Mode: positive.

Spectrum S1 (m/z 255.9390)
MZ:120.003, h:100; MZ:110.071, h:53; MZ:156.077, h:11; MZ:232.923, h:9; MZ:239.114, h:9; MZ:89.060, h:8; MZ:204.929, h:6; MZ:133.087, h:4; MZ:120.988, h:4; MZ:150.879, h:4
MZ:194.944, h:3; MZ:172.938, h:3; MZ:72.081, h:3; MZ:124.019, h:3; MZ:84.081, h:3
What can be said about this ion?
Likely inorganic or metal-containing ion. A better scan would help confirm this. RT 0.2 min.

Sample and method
Source: Mus musculus
MS platform: Q Exactive
Material: feces
Treatment: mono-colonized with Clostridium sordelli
Project: Mono-Colonized GF Reporter Mice
Accession: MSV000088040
